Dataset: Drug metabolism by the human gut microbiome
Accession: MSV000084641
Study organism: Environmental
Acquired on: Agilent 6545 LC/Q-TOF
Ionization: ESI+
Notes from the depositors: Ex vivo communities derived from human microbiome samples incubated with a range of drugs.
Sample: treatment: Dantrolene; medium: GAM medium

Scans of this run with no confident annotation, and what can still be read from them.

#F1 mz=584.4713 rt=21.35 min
(105.0642,9%)  (109.1002,18%) [C8H13+]  (113.1324,10%) [C8H17+]  (133.0852,100%) [C6H13O3+]  (157.0730,8%)  (177.1110,7%) [C8H17O4+]  (177.1635,8%) [C13H21+]  (178.0288,4%)  (195.1163,3%)  (201.0809,10%)  (251.1011,7%)  (267.1968,6%)  (270.0721,6%)  (276.1938,4%)  (359.1054,12%)  (360.1402,4%)  (360.7215,4%)  (378.1520,5%)  (452.3207,8%)  (551.1948,4%)  (566.3367,8%)  (566.3693,5%)
[M+NH4]+ of C30H62O9; a weak lead is CCCCCCCCCCCCCCOCCOCCOCCOCCOCCOCCOCCOCCO or something close to it. Estimated probability 0.68.
Chance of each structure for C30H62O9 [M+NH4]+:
  CCCCCCCCCCCCCCOCCOCCOCCOCCOCCOCCOCCOCCO: 68%
  other: 32%

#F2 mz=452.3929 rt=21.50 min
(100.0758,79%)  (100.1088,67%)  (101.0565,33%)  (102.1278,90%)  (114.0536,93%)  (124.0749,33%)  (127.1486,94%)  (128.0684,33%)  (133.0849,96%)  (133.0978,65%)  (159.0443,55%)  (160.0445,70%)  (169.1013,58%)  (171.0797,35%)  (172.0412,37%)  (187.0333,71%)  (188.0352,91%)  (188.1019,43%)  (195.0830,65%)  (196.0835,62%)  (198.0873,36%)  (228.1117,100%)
Small ions: 169.1013 C13H13+, 127.1486 C9H19+, 102.1278 C6H16N+.

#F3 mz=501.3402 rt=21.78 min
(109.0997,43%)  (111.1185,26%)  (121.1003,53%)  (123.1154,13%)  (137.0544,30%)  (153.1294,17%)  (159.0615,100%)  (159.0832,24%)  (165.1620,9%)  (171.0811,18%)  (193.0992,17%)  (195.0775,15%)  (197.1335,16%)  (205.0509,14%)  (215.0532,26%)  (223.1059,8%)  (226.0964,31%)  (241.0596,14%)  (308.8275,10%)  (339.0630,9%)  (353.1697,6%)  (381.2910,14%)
Best ion formula, uncertain: C27H49O8+. Another ion of the same compound would help confirm this.

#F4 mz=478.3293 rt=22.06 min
(224.0682,6%) [C14H10NO2+]  (236.0695,23%) [C15H10NO2+]  (237.0790,31%)  (238.0843,32%) [C15H12NO2+]  (249.0742,4%)  (250.0871,23%) [C16H12NO2+]  (251.0934,3%)  (263.0927,8%)  (264.1010,48%) [C17H14NO2+]  (276.0911,3%)  (278.1165,8%) [C18H16NO2+]  (306.1476,7%) [C20H20NO2+]  (307.1378,4%)  (320.1631,10%) [C21H22NO2+]  (334.1757,16%) [C22H24NO2+]  (348.1989,4%)  (362.2106,5%) [C24H28NO2+]  (390.2408,3%)  (404.2565,7%) [C27H34NO2+ (loss of C4H10O)]  (418.2243,3%)  (460.3191,100%) [C31H42NO2+ (loss of H2O)]  (461.3169,13%)
Likely formula C31H43NO3 ([M+H]+, ion C31H44NO3+). Estimated probability 0.83.

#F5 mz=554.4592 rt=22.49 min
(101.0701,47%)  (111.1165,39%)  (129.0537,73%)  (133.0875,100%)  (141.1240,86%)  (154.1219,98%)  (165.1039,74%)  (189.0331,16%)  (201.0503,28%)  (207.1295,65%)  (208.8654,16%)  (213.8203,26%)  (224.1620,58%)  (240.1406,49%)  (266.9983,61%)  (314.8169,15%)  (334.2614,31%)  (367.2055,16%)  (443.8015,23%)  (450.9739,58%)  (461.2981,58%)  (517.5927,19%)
Small ions: 111.1165 C8H15+, 101.0701 C4H9N2O+.

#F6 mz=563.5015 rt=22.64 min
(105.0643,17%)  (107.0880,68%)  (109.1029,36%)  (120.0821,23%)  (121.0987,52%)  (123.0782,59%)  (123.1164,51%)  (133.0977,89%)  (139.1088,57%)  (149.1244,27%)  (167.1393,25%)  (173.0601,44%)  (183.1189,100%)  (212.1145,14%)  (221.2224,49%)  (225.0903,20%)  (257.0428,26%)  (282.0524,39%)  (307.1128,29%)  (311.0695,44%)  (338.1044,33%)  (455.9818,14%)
Small ions: 123.1164 C9H15+, 105.0643 C3H9N2O2+.

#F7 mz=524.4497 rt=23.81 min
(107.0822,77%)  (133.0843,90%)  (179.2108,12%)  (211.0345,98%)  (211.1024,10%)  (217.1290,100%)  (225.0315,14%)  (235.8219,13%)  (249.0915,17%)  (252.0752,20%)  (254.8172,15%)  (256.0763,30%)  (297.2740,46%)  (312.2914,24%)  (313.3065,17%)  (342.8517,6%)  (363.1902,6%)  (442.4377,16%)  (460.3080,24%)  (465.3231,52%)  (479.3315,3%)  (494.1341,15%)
Best ion formula, uncertain: C28H62NO7+. A better scan would help confirm this.

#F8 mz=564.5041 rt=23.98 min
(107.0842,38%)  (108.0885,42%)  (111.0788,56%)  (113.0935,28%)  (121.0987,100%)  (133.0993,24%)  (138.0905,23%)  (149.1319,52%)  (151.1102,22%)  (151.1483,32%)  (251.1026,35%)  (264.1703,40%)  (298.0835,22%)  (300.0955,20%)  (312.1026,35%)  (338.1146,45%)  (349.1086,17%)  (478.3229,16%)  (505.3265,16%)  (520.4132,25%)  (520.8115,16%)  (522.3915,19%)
Small ions: 151.1483 C11H19+, 149.1319 C11H17+.

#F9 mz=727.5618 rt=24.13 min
(109.0999,8%) [C8H13+]  (119.0851,7%) [C9H11+]  (120.0452,11%) [C7H6NO+]  (121.1014,8%) [C9H13+]  (123.0796,14%) [C8H11O+]  (135.1185,17%)  (149.1288,12%) [C6H17N2O2+]  (157.1035,6%)  (161.1342,8%)  (167.0723,8%)  (181.0664,10%)  (197.0806,100%) [C10H13O4+]  (243.1324,10%) [C11H19N2O4+]  (259.1129,7%)  (271.2393,6%) [C20H31+]  (285.1817,8%)  (287.1190,7%)  (345.1553,7%)  (351.0942,8%)  (359.2176,7%)  (394.2944,7%) [C23H40NO4+]  (594.3658,7%)
Best ion formula, uncertain: C44H75N2O6+. Estimated probability 0.60.

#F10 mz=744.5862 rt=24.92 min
(105.0645,13%)  (107.0853,11%) [C8H11+]  (109.1006,18%) [C8H13+]  (121.0990,14%)  (123.1166,12%) [C9H15+]  (133.0982,11%)  (147.1163,13%) [C11H15+]  (149.0562,18%)  (149.1324,21%) [C11H17+]  (161.1316,11%) [C12H17+]  (163.1468,10%) [C12H19+]  (169.0869,10%)  (171.1026,11%)  (181.0797,15%)  (197.0809,100%) [C10H13O4+]  (222.0995,12%)  (245.1198,12%)  (263.1252,15%) [C15H19O4+]  (276.1477,11%)  (281.1487,12%) [C12H26O5P+]  (303.1558,12%)  (395.2915,13%)
Best ion formula, uncertain: C42H83NO7P+. A better scan would help confirm this. Estimated probability 0.71.

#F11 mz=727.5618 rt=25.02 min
(102.1230,21%)  (107.0821,20%)  (109.0995,18%) [C8H13+]  (123.1165,27%) [C9H15+]  (133.0985,15%)  (163.1437,29%)  (170.0769,19%)  (189.1615,13%) [C14H21+]  (192.0768,10%)  (197.0803,100%) [C10H13O4+]  (198.0825,13%)  (201.1147,10%)  (217.1898,11%)  (219.0983,13%)  (252.1075,11%)  (257.2216,12%)  (274.1467,9%)  (276.1406,9%)  (285.1454,10%)  (289.1425,10%) [C17H21O4+]  (298.1491,13%)  (299.1940,13%) [C13H32O5P+]
Best ion formula, uncertain: C42H80O7P+. Another ion of the same compound would help confirm this. Estimated probability 0.65.
